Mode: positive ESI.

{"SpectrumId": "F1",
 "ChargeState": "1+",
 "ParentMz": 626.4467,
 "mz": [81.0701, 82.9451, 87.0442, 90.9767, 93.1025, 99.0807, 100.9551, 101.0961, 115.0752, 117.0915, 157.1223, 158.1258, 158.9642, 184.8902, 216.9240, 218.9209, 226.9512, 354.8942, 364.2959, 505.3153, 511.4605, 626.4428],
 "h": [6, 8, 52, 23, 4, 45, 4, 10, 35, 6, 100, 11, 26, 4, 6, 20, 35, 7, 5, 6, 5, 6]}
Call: C31H64NO11+; most likely C31H60O11 as [M+NH4]+. No structure assigned. (p = 0.86). Eluted at 641 s.
Peak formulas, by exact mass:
81.0701 C6H9+
87.0442 C4H7O2+
99.0807 C6H11O+
101.0961 C6H13O+
115.0752 C6H11O2+
117.0915 C6H13O2+
157.1223 C9H17O2+
626.4428 C31H64NO11+ (precursor)

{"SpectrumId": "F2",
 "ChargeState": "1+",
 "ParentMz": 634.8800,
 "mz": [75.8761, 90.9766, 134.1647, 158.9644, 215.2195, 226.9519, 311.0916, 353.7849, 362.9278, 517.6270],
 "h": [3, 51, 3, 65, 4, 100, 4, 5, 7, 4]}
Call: Likely inorganic or metal-containing ion. (p = 0.80). Eluted at 582 s.

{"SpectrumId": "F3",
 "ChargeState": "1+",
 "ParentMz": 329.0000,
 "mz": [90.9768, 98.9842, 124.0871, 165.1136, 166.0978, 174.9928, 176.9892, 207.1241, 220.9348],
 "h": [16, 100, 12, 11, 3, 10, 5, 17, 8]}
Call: No formula scored well. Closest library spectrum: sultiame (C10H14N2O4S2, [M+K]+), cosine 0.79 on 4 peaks; too weak to name it. Eluted at 560 s.

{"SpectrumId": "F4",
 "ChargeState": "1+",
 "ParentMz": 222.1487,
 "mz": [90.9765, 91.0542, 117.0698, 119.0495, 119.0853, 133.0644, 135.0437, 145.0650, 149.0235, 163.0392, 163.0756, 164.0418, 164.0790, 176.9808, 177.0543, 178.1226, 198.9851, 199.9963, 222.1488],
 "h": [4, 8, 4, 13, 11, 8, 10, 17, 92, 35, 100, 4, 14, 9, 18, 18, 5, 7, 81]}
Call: Ion formula C13H20NO2+; adduct and structure open. Eluted at 40 s.

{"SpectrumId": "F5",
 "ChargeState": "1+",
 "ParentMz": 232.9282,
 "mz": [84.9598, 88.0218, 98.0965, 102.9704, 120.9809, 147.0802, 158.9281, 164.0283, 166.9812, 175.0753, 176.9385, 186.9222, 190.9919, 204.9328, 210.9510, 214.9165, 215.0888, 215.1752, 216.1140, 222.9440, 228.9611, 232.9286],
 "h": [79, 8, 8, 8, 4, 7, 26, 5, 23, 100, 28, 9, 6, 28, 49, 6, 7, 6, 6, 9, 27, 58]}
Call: Likely inorganic or metal-containing ion. (p = 0.80). Eluted at 37 s.

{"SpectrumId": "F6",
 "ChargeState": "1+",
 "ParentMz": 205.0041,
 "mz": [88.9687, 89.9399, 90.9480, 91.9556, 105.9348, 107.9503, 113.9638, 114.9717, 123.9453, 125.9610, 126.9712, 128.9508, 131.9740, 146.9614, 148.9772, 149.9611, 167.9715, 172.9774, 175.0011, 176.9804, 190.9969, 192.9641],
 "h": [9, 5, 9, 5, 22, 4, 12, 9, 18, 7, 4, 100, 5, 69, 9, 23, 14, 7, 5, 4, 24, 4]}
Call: Likely inorganic or metal-containing ion. (p = 0.80). Eluted at 51 s.

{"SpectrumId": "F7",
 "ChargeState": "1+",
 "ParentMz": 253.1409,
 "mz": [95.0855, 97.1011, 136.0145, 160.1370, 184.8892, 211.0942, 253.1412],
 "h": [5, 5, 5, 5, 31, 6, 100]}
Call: Ion formula C12H22NaO4+; adduct and structure open. A better scan would help confirm this. Eluted at 586 s.

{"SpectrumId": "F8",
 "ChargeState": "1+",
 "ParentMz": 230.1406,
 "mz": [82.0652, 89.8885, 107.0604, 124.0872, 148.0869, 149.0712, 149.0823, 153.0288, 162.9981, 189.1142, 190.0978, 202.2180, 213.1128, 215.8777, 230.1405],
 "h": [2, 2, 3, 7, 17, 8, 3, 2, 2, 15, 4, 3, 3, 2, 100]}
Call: Ion formula probably C12H16N5+. Class: Diazines. (p = 0.81). Eluted at 578 s.
Peak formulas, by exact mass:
82.0652 C5H8N+
107.0604 C6H7N2+
124.0872 C6H10N3+
148.0869 C8H10N3+ (C4H6N2 lost)
149.0823 C7H9N4+ (C5H7N lost)
189.1142 C10H13N4+ (C2H3N lost)
213.1128 C12H13N4+ (NH3 lost)
230.1405 C12H16N5+ (precursor)

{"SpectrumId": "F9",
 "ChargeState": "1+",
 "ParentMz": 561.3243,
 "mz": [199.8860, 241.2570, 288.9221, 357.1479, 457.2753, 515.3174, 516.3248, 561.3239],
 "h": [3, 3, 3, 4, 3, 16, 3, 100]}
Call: Precursor loses CH2O2 to 515.3174. Tentative formulas, best first: C35H45O6+, score 0.09. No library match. Eluted at 601 s.

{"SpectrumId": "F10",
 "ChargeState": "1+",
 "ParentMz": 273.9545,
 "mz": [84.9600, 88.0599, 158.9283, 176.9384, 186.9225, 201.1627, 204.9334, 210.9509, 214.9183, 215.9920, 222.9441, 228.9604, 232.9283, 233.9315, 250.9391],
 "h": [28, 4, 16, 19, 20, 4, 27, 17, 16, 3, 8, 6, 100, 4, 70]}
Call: Likely inorganic or metal-containing ion. (p = 0.80). Eluted at 80 s.

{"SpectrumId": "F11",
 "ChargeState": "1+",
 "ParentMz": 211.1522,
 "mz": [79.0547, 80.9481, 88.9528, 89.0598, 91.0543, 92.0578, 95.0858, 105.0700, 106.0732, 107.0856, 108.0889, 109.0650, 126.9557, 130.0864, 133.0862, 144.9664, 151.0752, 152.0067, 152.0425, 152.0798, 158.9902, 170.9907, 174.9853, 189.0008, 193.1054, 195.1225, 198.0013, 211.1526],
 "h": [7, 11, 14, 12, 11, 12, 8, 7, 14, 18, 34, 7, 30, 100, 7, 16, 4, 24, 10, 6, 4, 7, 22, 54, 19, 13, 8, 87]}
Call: Ion formula C12H20NO2+; adduct and structure open. What was isolated is the M+1 isotope of that ion. Eluted at 39 s.

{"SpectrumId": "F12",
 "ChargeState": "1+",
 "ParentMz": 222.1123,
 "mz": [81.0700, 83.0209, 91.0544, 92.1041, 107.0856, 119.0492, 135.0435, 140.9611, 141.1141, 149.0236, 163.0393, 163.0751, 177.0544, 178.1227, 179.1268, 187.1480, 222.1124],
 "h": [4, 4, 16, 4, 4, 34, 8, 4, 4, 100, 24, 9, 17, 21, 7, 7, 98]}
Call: Ion formula probably C12H16NO3+. (p = 0.69). Eluted at 587 s.
Peak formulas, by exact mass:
81.0700 C6H9+
91.0544 C7H7+
107.0856 C8H11+
119.0492 C8H7O+
135.0435 C8H7O2+ (C4H9NO lost)
149.0236 C8H5O3+ (C4H11N lost)
163.0393 C9H7O3+ (C3H9N lost)
163.0751 C10H11O2+ (C2H5NO lost)
177.0544 C10H9O3+ (C2H7N lost)
178.1227 C11H16NO+ (CO2 lost)
222.1124 C12H16NO3+ (precursor)

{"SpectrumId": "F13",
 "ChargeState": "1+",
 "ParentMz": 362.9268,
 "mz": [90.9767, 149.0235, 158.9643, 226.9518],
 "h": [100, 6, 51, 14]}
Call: Reads as salt cluster ion (C5H5O10Na6+). (p = 0.94). Eluted at 593 s.

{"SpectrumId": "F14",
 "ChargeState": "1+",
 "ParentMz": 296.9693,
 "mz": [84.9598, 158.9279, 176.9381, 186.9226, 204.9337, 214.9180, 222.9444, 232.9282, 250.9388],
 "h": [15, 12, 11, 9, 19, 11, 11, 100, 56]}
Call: Likely inorganic or metal-containing ion. (p = 0.80). Eluted at 290 s.

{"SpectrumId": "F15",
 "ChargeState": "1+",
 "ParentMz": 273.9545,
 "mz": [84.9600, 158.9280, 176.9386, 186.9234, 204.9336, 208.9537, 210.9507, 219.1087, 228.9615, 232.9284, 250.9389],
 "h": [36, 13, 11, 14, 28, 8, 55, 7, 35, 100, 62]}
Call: Likely inorganic or metal-containing ion. (p = 0.80). Eluted at 339 s.

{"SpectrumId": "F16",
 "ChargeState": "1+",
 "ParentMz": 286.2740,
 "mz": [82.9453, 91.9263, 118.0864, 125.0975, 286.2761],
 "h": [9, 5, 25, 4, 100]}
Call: C17H36NO2+; most likely C17H35NO2 as [M+H]+. No structure assigned. (p = 0.79). Eluted at 585 s.
Candidates, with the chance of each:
0.17 DDAIP, CCCCCCCCCCCCOC(=O)C(C)N(C)C as [M+H]+
0.06 (2-dodecoxy-2-oxoethyl)-trimethylazanium, CCCCCCCCCCCCOC(=O)C[N+](C)(C)C as [M]+
0.77 other
Peak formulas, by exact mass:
118.0864 C5H12NO2+
286.2761 C17H36NO2+ (precursor)

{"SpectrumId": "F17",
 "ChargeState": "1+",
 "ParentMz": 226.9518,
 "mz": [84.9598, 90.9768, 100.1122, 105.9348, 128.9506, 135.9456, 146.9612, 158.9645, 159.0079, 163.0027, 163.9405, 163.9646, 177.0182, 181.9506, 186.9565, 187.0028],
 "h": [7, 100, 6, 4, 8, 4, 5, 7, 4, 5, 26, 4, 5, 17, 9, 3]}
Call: Likely inorganic or metal-containing ion. (p = 0.80). Eluted at 388 s.

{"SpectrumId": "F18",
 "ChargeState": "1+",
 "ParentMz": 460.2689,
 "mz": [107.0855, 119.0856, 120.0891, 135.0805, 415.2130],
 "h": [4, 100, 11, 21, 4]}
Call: No formula scored well. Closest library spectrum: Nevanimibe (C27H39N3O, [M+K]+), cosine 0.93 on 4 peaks; too weak to name it. Eluted at 589 s.

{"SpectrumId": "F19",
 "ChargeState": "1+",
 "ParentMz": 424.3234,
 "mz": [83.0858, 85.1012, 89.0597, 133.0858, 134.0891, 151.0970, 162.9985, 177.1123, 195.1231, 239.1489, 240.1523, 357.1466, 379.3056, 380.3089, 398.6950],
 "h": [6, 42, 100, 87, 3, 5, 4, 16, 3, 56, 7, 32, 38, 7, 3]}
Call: Ion formula probably C21H46NO7+. (p = 0.58). Eluted at 636 s.
Candidates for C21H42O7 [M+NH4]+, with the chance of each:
0.13 CCCCCCCCCCOCCOCCOCCOCCOCCOC=O (in silico)
0.87 other
Peak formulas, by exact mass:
83.0858 C6H11+
85.1012 C6H13+
89.0597 C4H9O2+
133.0858 C6H13O3+
151.0970 C6H15O4+
177.1123 C8H17O4+
239.1489 C10H23O6+
379.3056 C20H43O6+ (CH3NO lost)

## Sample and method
Mass spectrometer: Q Exactive
Study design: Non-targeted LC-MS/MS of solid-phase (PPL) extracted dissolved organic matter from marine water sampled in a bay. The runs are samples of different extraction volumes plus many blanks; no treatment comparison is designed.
Run type: blank
Method: positive mode
Title: Marine DOM Hawaii K-Bay Survey
Repository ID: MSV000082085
